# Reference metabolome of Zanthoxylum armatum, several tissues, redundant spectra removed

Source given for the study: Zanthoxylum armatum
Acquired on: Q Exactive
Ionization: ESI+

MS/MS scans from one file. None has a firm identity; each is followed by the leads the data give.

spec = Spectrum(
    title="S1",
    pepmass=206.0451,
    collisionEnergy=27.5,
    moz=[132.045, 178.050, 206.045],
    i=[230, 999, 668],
    ion=["C8H6NO+ loss of C2H2O3", "C9H8NO3+ loss of CO", "precursor"]
)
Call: Tentatively xanthurenic acid, O=C(O)c1cc(O)c2cccc(O)c2n1 (C10H7NO4, [M+H]+). Likely class: Quinolines and derivatives. Confidence 0.67.
Candidates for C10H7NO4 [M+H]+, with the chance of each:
  xanthurenic acid, O=C(O)c1cc(O)c2cccc(O)c2n1: 0.67
  none of these: 0.33

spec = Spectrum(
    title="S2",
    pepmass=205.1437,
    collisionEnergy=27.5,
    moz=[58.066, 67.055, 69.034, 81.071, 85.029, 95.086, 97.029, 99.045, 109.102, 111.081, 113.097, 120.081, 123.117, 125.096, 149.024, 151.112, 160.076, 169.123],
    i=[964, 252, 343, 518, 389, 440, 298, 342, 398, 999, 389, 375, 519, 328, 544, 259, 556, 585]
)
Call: Mass differences fit 2 H2O to 169.123, 3 H2O to 151.112. Low-mass fragments fit 120.081 C8H10N+, 113.097 C7H13O+.

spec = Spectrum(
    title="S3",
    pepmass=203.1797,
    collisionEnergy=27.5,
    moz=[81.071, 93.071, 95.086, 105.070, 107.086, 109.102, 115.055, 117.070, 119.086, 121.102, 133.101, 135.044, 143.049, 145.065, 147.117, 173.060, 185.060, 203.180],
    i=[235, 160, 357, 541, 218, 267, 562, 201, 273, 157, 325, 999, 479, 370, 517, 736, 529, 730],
    ion=["C6H9+", "C7H9+", "C7H11+", "C8H9+ loss of C7H14", "C8H11+ loss of C7H12", "C8H13+ loss of C7H10", "", "C9H9+ loss of C6H14", "C9H11+ loss of C6H12", "C9H13+ loss of C6H10", "C10H13+ loss of C5H10", "", "", "", "C11H15+ loss of C4H8", "", "", "precursor"]
)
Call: Ion formula C15H23+; adduct and structure open. Confidence 0.98.

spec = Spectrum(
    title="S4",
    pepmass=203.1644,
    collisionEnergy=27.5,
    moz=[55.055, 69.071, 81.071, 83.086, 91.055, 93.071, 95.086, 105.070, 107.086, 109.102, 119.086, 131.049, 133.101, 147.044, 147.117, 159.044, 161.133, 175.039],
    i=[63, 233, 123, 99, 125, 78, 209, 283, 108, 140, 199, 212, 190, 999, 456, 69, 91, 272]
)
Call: Best ion formula, uncertain: C11H23O3+.

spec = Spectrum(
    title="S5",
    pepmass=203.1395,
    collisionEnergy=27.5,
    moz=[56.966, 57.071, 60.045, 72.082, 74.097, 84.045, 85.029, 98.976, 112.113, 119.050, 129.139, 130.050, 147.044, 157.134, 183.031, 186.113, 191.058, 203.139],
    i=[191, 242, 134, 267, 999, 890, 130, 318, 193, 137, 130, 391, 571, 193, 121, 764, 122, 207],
    ion=["", "C4H9+", "C2H6NO+", "C4H10N+", "C4H12N+", "C4H6NO+", "C4H5O2+", "", "C7H14N+ loss of C2H5NO3", "", "C7H17N2+ loss of C2H2O3", "C5H8NO3+ loss of C4H11N", "", "C8H17N2O+ loss of CH2O2", "", "C9H16NO3+ loss of NH3", "", "precursor"]
)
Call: Ion C9H19N2O3+, likely [M+H]+ of C9H18N2O3; structure open. Confidence 0.80.
Candidates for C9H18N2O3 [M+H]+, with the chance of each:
  2-amino-5-(2-methylpropylamino)-5-oxopentanoic acid, CC(C)CNC(=O)CCC(N)C(=O)O (in silico): 0.11
  2-amino-5-(butylamino)-5-oxopentanoic acid, CCCCNC(=O)CCC(N)C(=O)O: 0.05
  2-amino-5-(butan-2-ylamino)-5-oxopentanoic acid, CCC(C)NC(=O)CCC(N)C(=O)O: 0.04
  none of these: 0.80

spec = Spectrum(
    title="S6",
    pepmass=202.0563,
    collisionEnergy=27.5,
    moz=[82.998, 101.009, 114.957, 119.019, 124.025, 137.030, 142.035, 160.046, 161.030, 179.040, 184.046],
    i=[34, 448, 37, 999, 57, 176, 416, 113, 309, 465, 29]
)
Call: Mass differences fit C2H2O to 160.046, C2H4O2 to 142.035.

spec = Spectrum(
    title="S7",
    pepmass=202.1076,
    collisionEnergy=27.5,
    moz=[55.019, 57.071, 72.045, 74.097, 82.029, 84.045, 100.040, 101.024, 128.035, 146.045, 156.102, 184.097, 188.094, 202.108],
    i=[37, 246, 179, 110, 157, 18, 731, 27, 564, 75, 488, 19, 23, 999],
    ion=["C3H3O+", "C4H9+", "C3H6NO+", "C4H12N+", "C4H4NO+", "", "C4H6NO2+", "", "C5H6NO3+ loss of C4H10O", "C5H8NO4+ loss of C4H8", "C8H14NO2+ loss of CH2O2", "", "", "precursor"]
)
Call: Ion C9H16NO4+, likely [M+H]+ of C9H15NO4; structure open. Confidence 0.83.

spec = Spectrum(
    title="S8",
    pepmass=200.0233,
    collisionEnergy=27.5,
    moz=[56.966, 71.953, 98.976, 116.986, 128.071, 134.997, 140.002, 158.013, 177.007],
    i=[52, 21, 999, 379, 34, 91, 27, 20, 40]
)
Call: Likely inorganic or metal-containing ion. Confidence 0.80.

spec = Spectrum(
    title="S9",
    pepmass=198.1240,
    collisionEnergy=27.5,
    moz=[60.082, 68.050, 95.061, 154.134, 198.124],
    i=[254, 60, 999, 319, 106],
    ion=["C3H10N+ protonated trimethylamine", "C4H6N+", "C5H7N2+", "C8H16N3+ loss of CO2", "precursor"]
)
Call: Likely Hercynine, C[N+](C)(C)C(Cc1cnc[nH]1)C(=O)[O-] (C9H15N3O2, [M+H]+). Likely class: Carboxylic acids and derivatives. Confidence 0.71.
Candidates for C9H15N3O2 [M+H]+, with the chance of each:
  Hercynine, C[N+](C)(C)C(Cc1cnc[nH]1)C(=O)[O-]: 0.71
  none of these: 0.29

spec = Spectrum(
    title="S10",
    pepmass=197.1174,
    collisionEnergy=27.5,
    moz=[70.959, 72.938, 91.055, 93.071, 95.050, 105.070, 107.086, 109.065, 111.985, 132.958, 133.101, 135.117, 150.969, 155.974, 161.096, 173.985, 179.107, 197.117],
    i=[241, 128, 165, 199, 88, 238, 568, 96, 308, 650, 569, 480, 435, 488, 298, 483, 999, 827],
    ion=["", "", "C7H7+", "C7H9+", "C6H7O+", "C8H9+ loss of C3H8O3", "C8H11+ loss of C3H6O3", "C7H9O+ loss of C4H8O2", "", "", "C10H13+ loss of CH2O2 + H2O", "C10H15+ loss of CH2O3", "", "", "C11H13O+ loss of 2 H2O", "", "C11H15O2+ loss of H2O", "precursor"]
)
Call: Likely Loliolide, CC1(C)CC(O)CC2(C)OC(=O)C=C12 (C11H16O3, [M+H]+). Confidence 0.71.
Candidates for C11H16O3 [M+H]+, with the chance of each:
  Loliolide, CC1(C)CC(O)CC2(C)OC(=O)C=C12: 0.71
  CC1C2CC(C1CO)C1C(=O)OCC21: 0.05
  none of these: 0.24

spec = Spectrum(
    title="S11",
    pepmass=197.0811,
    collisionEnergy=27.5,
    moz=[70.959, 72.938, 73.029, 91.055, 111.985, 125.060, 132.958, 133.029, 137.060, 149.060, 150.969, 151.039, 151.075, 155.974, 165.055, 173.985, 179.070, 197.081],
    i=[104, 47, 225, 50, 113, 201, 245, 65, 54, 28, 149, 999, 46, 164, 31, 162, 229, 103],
    ion=["", "", "C3H5O2+", "C7H7+", "", "C7H9O2+ loss of C3H4O2", "", "C8H5O2+ loss of C2H8O2", "C8H9O2+ loss of C2H4O2", "", "", "C8H7O3+ loss of C2H6O", "C9H11O2+ loss of CH2O2", "", "", "", "C10H11O3+ loss of H2O", "precursor"]
)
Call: Tentatively beta-Hydroxypropiovanillone, COc1cc(C(=O)CCO)ccc1O (C10H12O4, [M+H]+). Likely class: Organooxygen compounds. Confidence 0.62.
Candidates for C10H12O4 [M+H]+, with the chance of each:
  beta-Hydroxypropiovanillone, COc1cc(C(=O)CCO)ccc1O: 0.62
  none of these: 0.38

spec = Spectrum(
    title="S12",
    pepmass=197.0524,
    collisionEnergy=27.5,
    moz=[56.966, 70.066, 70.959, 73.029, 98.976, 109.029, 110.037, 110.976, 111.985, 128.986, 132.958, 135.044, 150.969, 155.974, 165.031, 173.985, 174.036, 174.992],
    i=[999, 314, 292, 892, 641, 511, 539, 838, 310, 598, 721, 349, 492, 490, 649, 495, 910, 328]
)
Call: Not annotated.

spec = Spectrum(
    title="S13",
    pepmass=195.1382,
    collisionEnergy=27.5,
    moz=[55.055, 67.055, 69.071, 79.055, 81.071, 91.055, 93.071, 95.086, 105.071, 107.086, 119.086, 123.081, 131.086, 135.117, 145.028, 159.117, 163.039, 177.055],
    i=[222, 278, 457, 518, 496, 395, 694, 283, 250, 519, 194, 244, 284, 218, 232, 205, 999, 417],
    ion=["C4H7+", "C5H7+", "C5H9+", "C6H7+", "C6H9+", "C7H7+", "C7H9+", "C7H11+", "C8H9+ loss of C4H10O2", "C8H11+ loss of C4H8O2", "C9H11+ loss of C3H8O2", "C8H11O+ loss of C4H8O", "C10H11+ loss of C2H8O2", "C10H15+ loss of C2H4O2", "", "C12H15+ loss of 2 H2O", "", ""]
)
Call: Ion formula C12H19O2+; adduct and structure open. Confidence 1.00.

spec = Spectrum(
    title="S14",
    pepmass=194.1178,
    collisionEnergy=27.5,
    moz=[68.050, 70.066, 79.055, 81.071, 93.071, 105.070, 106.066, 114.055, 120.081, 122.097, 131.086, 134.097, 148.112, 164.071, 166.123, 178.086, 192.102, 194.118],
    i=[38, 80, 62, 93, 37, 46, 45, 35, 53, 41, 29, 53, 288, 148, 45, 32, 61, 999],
    ion=["C4H6N+", "C4H8N+", "C6H7+", "C6H9+", "C7H9+", "C8H9+ loss of C3H7NO2", "C7H8N+ loss of C4H8O2", "C5H8NO2+ loss of C6H8", "C8H10N+ loss of C3H6O2", "C8H12N+ loss of C3H4O2", "C10H11+ loss of CH5NO2", "C9H12N+ loss of C2H4O2", "C10H14N+ loss of CH2O2", "C9H10NO2+ loss of C2H6", "C10H16NO+ loss of CO", "C10H12NO2+ loss of CH4", "", "precursor"]
)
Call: Ion C11H16NO2+, likely [M+H]+ of C11H15NO2; structure open. Confidence 0.88.
Candidates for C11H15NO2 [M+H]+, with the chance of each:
  1-cyclohexa-1,3-dien-1-ylpyrrolidine-2-carboxylic acid, O=C(O)C1CCCN1C1=CC=CCC1: 0.24
  none of these: 0.76

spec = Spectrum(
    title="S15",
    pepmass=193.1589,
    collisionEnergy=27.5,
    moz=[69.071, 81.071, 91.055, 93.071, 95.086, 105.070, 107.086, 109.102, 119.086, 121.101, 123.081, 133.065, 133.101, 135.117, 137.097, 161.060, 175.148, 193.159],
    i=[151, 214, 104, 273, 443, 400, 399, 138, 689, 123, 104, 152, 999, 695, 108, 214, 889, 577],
    ion=["C5H9+", "C6H9+", "C7H7+", "C7H9+", "C7H11+ loss of C6H10O", "C8H9+ loss of C5H12O", "C8H11+ loss of C5H10O", "C8H13+ loss of C5H8O", "C9H11+ loss of C4H10O", "C9H13+ loss of C4H8O", "C8H11O+ loss of C5H10", "", "C10H13+ loss of C3H8O", "C10H15+ loss of C3H6O", "C9H13O+ loss of C4H8", "", "C13H19+ loss of H2O", "precursor"]
)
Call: Ion C13H21O+, likely [M+H]+ of C13H20O; structure open. Confidence 0.77.
Candidates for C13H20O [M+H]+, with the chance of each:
  Ionone, CC(=O)C=CC1C(C)=CCCC1(C)C: 0.09
  1-(3-methyl-6-prop-1-en-2-ylcyclohex-2-en-1-yl)propan-2-one, C=C(C)C1CCC(C)=CC1CC(C)=O: 0.05
  pseudoionone, CC(=O)C=CC=C(C)CCC=C(C)C: 0.04
  none of these: 0.82

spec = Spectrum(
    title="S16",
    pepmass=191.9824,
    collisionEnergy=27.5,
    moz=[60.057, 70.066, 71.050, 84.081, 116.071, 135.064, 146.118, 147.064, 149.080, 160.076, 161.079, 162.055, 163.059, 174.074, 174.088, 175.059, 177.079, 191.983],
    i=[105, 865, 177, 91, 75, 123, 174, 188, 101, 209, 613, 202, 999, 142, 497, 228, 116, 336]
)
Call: Unassigned.

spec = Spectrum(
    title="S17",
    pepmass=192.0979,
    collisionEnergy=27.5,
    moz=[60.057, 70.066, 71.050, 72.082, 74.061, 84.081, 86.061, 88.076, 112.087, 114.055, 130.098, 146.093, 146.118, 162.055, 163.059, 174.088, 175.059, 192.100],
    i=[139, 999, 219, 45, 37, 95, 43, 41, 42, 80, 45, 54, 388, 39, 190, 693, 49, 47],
    ion=["", "C4H8N+", "C4H7O+", "C4H10N+", "", "C5H10N+", "C4H8NO+", "C4H10NO+", "C5H10N3+ loss of CH4O4", "C5H8NO2+ loss of CH6N2O2", "C5H12N3O+ loss of CH2O3", "C5H12N3O2+ loss of CH2O2", "", "", "", "C6H12N3O3+ loss of H2O", "", "precursor"]
)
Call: Ion C6H14N3O4+, likely [M+H]+ of C6H13N3O4; structure open. Confidence 0.81.

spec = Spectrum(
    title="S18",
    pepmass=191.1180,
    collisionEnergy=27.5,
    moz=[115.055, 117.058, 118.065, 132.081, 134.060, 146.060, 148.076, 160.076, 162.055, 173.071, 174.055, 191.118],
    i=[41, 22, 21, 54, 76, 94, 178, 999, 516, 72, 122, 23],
    ion=["C9H7+ loss of C2H8N2O", "", "", "C9H10N+ loss of C2H5NO", "C8H8NO+ (piece *c1c[nH]c2ccc(O)cc12)", "C9H8NO+ loss of C2H7N", "C9H10NO+ loss of C2H5N", "C10H10NO+ loss of CH5N", "", "", "", "precursor"]
)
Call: Likely N-Methylserotonin, CNCCc1c[nH]c2ccc(O)cc12 (C11H14N2O, [M+H]+). Likely class: Indoles and derivatives. Confidence 0.72.
Candidates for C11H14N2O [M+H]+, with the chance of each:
  N-Methylserotonin, CNCCc1c[nH]c2ccc(O)cc12: 0.72
  none of these: 0.28

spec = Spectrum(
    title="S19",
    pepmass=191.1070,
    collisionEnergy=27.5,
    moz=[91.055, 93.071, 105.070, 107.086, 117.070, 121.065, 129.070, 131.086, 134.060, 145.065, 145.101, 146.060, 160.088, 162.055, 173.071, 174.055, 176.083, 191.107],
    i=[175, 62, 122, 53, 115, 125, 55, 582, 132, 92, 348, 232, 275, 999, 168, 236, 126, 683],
    ion=["C7H7+", "C7H9+ loss of C5H6O2", "C8H9+ loss of C4H6O2", "C8H11+ loss of C4H4O2", "C9H9+ loss of C3H6O2", "C8H9O+ loss of C4H6O", "C10H9+ loss of C2H6O2", "C10H11+ loss of C2H4O2", "", "C10H9O+ loss of C2H6O", "C11H13+ loss of CH2O2", "", "C11H12O+•", "", "", "", "C11H12O2+•", "precursor"]
)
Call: Ion formula C12H15O2+; adduct and structure open. Confidence 0.99.
Candidates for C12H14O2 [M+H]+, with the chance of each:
  Ligustilide, CCCC=C1OC(=O)C2=C1CCC=C2: 0.47
  CCC=Cc1oc(O)c2c1CCC=C2: 0.11
  tricyclo[7.2.1.02,8]dodec-10-ene-3,12-dione, O=C1C2C=CC1C1C(=O)CCCCC21: 0.03
  none of these: 0.39

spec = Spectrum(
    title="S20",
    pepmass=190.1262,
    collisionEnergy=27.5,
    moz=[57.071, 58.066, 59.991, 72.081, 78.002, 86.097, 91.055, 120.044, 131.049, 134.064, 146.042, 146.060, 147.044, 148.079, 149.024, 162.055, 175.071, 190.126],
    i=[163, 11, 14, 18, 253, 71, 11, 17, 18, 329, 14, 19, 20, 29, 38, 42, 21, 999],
    ion=["C4H9+", "", "CH2NS+", "C4H10N+", "CH4NOS+", "C5H12N+", "", "", "", "C5H12NOS+ loss of C4H8", "", "", "", "C6H14NOS+ loss of C3H6", "", "", "", "precursor"]
)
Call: Ion C9H20NOS+, likely [M+H]+ of C9H19NOS; structure open. Confidence 0.85.

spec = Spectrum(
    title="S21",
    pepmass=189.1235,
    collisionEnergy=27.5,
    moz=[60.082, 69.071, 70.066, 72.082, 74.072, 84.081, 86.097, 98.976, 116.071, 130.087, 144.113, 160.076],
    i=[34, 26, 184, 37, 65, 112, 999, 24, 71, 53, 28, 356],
    ion=["", "", "C4H8N+", "", "", "C5H10N+", "C5H12N+", "", "C5H10NO2+ loss of C3H7NO", "C6H12NO2+ loss of C2H5NO", "", ""]
)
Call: Ion C8H17N2O3+, likely [M+H]+ of C8H16N2O3; structure open. Confidence 0.88.

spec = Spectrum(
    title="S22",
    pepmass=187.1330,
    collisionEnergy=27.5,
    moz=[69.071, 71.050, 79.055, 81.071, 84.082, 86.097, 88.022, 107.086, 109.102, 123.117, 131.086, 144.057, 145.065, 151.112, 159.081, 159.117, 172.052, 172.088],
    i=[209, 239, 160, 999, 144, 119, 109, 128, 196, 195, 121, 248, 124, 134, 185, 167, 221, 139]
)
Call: Mass differences fit 2 H2O to 151.112, CH2O2 + H2O to 123.117. Low-mass fragments fit 123.117 C9H15+, 109.102 C8H13+, 81.071 C6H9+.

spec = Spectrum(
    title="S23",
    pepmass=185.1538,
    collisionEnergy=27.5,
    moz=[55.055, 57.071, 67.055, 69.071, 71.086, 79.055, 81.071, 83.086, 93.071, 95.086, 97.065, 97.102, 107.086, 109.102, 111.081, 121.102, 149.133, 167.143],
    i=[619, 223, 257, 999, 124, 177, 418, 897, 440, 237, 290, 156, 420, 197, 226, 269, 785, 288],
    ion=["C4H7+", "C4H9+", "C5H7+", "C5H9+", "C5H11+", "C6H7+", "C6H9+", "C6H11+", "C7H9+ loss of C4H12O2", "C7H11+ loss of C4H10O2", "C6H9O+ loss of C5H12O", "C7H13+ loss of C4H8O2", "C8H11+ loss of C3H10O2", "C8H13+ loss of C3H8O2", "C7H11O+ loss of C4H10O", "C9H13+ loss of C2H8O2", "C11H17+ loss of 2 H2O", "C11H19O+ loss of H2O"]
)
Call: Likely delta-Undecalactone, CCCCCCC1CCCC(=O)O1 or a close isomer (C11H20O2, [M+H]+). Confidence 0.80.
Candidates, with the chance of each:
  delta-Undecalactone, CCCCCCC1CCCC(=O)O1 as [M+H]+: 0.31
  11-hydroxyundecanoic acid, O=C(O)CCCCCCCCCCO as [M+H-H2O]+: 0.06
  CCCCCCC1(C)CCC(=O)O1 as [M+H]+: 0.04
  none of these: 0.59

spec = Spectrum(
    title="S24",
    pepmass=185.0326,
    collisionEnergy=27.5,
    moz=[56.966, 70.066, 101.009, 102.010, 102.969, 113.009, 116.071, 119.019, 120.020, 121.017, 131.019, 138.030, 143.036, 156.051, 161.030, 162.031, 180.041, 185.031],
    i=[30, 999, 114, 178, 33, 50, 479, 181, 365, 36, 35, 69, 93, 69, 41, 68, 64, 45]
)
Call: Low-mass fragments fit 138.030 C5H4N3O2+.

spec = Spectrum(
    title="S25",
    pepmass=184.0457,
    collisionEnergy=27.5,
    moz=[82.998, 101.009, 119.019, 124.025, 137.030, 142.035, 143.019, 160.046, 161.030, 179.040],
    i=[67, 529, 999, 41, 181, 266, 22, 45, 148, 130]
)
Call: Probably not a sample metabolite as such: magnesium adduct ion, MgC6H10NO4+. Confidence 0.63.
